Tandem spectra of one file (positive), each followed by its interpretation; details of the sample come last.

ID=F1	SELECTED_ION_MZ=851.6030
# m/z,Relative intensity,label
736.611,100,C41H86NO7S+ (C3HNO4 lost)
834.572,73,C44H84NO11S+ (NH3 lost)
754.620,49,C44H84NO8+ (H3NO3S lost)
606.545,33,C38H72NO4+
262.246,13,
574.556,12,C38H72NO2+
556.543,12,
578.524,9,
736.645,8,
753.610,7,C41H85O11+ (C3H2N2S lost)
666.555,7,C36H76NO9+ (C8H11NO2S lost)
195.038,6,
606.575,6,
605.562,5,C38H73N2O3+
600.477,5,
577.518,5,
574.533,5,
834.499,4,
Interpretation: Best ion formula, uncertain: C44H87N2O11S+. Another ion of the same compound would help confirm this. RT 347 s.

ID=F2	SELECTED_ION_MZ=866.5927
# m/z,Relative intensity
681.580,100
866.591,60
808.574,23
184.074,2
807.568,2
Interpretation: Ion formula C48H85NO10P+; adduct and structure open. RT 381 s.

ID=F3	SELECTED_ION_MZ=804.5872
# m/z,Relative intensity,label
605.549,100,C39H73O4+ (C8H10NO3P lost)
621.484,45,C34H70O7P+ (C13H13N lost)
745.476,44,
184.073,5,C5H15NO4P+
599.501,4,
146.982,2,
783.570,2,
782.570,2,
758.569,2,
801.973,1,
Interpretation: Best ion formula, uncertain: C47H83NO7P+. The call may need more than this one scan. RT 385 s.

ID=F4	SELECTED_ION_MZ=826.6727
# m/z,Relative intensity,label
808.664,100,C48H91NO6P+ (H2O lost)
768.589,53,C44H83NO7P+ (C4H10 lost)
646.610,46,
628.590,23,
641.572,18,
664.630,15,
768.542,14,
184.073,14,C5H15NO4P+
264.268,10,C18H34N+
628.615,8,
808.604,8,
208.001,8,C5H7NO6P+
685.574,8,
767.560,7,
616.628,6,
641.606,5,
264.057,4,
823.863,3,
Interpretation: Tentatively the lipid PC O-40:3 (C48H92NO7P, [M+H]+). RT 399 s.

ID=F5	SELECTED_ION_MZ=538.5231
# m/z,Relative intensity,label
520.507,100,C34H66NO2+ (H2O lost)
264.267,80,C18H34N+
538.520,14,precursor
282.278,11,C18H36NO+
502.500,9,C34H64NO+ (2 H2O lost)
252.267,7,
490.500,3,
256.263,2,
283.047,1,
281.051,1,
505.105,1,
Interpretation: Tentatively the lipid Cer 34:1;O2 (C34H67NO3, [M+H]+). RT 415 s.

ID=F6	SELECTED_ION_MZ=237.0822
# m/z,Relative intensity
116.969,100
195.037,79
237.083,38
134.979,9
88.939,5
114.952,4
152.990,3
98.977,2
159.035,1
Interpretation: Reads as calcium adduct ion (CaC8H21O3S+). RT 430 s.

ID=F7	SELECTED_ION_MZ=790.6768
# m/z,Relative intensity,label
184.074,100,C5H15NO4P+
185.077,42,
605.550,26,
186.079,17,
788.084,9,
125.001,4,
610.596,3,
Interpretation: Tentatively the lipid SM 39:1;O2 (C44H89N2O6P, [M+NH4]+). Another ion of the same compound would help confirm this. RT 459 s.

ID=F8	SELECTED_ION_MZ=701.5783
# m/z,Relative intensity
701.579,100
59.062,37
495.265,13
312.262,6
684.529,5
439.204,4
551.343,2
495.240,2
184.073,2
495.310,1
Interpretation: Best ion formula, uncertain: C43H77N2O5+. Another ion of the same compound would help confirm this. RT 464 s.

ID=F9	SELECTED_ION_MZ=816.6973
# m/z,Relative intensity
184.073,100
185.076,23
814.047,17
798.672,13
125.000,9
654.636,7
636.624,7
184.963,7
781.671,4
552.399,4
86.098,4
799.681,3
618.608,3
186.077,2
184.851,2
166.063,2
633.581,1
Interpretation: Tentatively the lipid SM 42:1;O2 (C47H95N2O6P, [M+H]+). The selected precursor is its M+1 isotope peak. RT 487 s.

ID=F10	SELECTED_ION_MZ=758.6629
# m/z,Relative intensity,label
339.289,100,C21H39O3+
420.323,61,C26H44O4+•
617.584,58,C41H77O3+ (C7H11NO2 lost)
367.320,41,C23H43O3+
369.336,23,C23H45O3+
395.351,20,C25H47O3+
392.292,20,C24H40O4+•
390.276,10,C24H38O4+•
462.296,8,
364.260,8,
740.592,7,
335.330,7,C23H43O+
322.346,4,C22H44N+
756.167,3,
490.327,3,
494.358,2,
265.252,2,
307.300,2,
Interpretation: Best ion formula, uncertain: C48H88NO5+. RT 500 s.

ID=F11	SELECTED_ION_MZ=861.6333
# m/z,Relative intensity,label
682.667,100,C47H86O2+•
844.719,94,
676.625,76,
664.654,53,
803.684,20,
184.075,9,
826.696,7,
662.620,7,
718.665,6,
856.673,6,
646.647,6,
675.631,5,
658.640,5,
844.661,4,
803.622,4,
658.661,4,
852.629,3,
843.734,3,
Interpretation: Best ion formula, uncertain: C49H91NaO8P+. Another ion of the same compound would help confirm this. RT 518 s.

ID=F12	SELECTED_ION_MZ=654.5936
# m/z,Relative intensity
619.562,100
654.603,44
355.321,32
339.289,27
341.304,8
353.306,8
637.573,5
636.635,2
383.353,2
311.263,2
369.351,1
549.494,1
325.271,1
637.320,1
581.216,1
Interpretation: Neutral losses: H2O + NH3 to 619.562. Tentative formulas, best first: C40H81NO3P+ (84% of fragment height). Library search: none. RT 525 s.

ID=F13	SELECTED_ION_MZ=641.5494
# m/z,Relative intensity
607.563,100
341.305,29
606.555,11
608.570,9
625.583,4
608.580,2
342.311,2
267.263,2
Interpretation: Likely inorganic or metal-containing ion. RT 535 s.

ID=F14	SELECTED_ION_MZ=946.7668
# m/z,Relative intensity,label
946.768,100,precursor
601.515,23,
491.372,13,C30H51O5+
493.387,12,
801.682,10,
790.652,9,C48H88NO7+ (C9H16O2 lost)
761.653,8,C44H89O9+ (C13H15N lost)
783.646,6,C50H87O6+ (C7H17NO3 lost)
503.408,5,C32H55O4+
501.392,5,C32H53O4+
505.422,4,
789.646,3,C48H87NO7+•
603.534,3,C39H71O4+
677.562,3,
600.509,2,
888.737,2,
507.369,2,C30H51O6+
599.504,2,C39H67O4+
Interpretation: Best ion formula, uncertain: C57H104NO9+. The call may need more than this one scan. RT 587 s.

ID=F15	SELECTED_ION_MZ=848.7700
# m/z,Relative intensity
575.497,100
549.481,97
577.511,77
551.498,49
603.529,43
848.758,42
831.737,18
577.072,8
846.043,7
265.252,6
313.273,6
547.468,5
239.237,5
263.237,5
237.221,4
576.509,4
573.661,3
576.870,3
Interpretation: Best ion formula, uncertain: C53H102NO6+. Another ion of the same compound would help confirm this. Some main peaks are unassigned, so the spectrum may be mixed. RT 624 s.

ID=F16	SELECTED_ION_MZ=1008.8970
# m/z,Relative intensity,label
1008.895,100,precursor
850.797,9,C57H104NO3+ (C8H14O3 lost)
577.517,8,C37H69O4+
100.114,5,
814.674,5,
850.765,4,C56H100NO4+ (C9H18O2 lost)
551.508,4,
666.502,3,
797.061,3,
639.490,3,C40H65NO5+•
881.737,2,
604.526,2,C42H68O2+•
640.488,2,
640.510,2,C41H68O5+•
824.777,1,C51H102NO6+ (C14H16 lost)
83.088,1,
639.518,1,
603.028,1,
Interpretation: Best ion formula, uncertain: C65H118NO6+. RT 635 s.

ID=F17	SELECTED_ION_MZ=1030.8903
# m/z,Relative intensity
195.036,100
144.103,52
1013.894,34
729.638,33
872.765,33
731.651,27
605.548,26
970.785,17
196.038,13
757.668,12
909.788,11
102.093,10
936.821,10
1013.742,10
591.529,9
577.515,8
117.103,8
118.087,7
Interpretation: Low-mass fragments fit 144.103 C7H14NO2+, 118.087 C5H12NO2+, 117.103 C5H13N2O+, 102.093 C5H12NO+. No confident formula. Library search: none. RT 653 s.

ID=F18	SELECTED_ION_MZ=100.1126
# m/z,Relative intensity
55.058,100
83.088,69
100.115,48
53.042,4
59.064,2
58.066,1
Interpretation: Ion formula C6H14N+; adduct and structure open. RT 667 s.

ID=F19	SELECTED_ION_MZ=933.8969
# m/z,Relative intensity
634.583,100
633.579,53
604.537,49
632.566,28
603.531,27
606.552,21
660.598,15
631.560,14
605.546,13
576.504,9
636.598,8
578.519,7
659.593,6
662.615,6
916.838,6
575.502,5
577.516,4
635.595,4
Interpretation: Best ion formula, uncertain: C59H117N2O5+. Another ion of the same compound would help confirm this. RT 668 s.

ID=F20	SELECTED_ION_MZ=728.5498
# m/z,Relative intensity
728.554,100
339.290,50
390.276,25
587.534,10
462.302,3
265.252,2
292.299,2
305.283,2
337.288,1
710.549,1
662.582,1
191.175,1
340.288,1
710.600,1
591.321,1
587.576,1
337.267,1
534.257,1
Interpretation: Neutral losses: C2H8NO4P to 587.534. No confident formula. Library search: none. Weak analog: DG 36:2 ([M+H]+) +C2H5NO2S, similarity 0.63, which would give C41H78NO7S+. RT 673 s.

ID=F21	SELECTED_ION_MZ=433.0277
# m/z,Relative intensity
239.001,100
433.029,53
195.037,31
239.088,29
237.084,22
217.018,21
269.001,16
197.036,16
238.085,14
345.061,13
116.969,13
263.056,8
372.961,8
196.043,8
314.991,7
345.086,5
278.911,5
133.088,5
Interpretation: Tentative formulas, best first: C11H16N4NaO9P2+ (92% of fragment height). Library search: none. RT 688 s.

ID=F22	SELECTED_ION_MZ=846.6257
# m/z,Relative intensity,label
661.610,100,
846.615,43,precursor
575.501,26,C37H67O4+
547.470,13,C35H63O4+
184.073,12,C5H15NO4P+
573.480,10,C36H63NO4+•
549.482,10,
788.615,10,C44H87NO8P+ (C2H2O2 lost)
601.519,5,C39H69O4+
788.585,3,
829.720,3,
185.077,2,
339.292,2,
Interpretation: Tentatively the lipid PS 40:1 (C46H88NO10P, [M+H]+). A better scan would help confirm this. RT 696 s.

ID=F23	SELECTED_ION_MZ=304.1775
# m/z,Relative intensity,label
113.060,100,C6H9O2+ (C8H17NO4 lost)
304.175,19,precursor
287.150,15,C14H23O6+ (NH3 lost)
69.035,7,
262.983,2,
183.955,1,
111.117,1,
199.168,1,
Interpretation: Best ion formula, uncertain: C14H26NO6+. RT 702 s.

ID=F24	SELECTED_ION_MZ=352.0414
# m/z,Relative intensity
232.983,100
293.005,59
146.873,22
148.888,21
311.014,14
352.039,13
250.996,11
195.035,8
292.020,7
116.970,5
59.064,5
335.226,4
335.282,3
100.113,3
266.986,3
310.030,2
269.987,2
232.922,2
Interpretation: Tentative formulas, best first: C14H14N3O4S2+ (67% of fragment height). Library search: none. RT 802 s.

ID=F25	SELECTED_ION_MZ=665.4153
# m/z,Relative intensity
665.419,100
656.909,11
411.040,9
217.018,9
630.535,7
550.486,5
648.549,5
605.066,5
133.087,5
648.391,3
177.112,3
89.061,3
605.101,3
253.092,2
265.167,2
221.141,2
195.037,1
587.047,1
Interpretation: Neutral losses: NH3 to 648.391. Low-mass fragments fit 133.087 C6H13O3+. Often a marker: 133.087 (polyethylene glycol unit); isomers are possible. No confident formula. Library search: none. RT 839 s.

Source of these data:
Sample origin: Mus musculus
Strain: BL6 (C57BL/6J)
Treatment: control diet
Genotype: db/+ heterozygote
Time: 36 weeks of age
Method: QTOF positive mode
Material: sciatic nerve
Study: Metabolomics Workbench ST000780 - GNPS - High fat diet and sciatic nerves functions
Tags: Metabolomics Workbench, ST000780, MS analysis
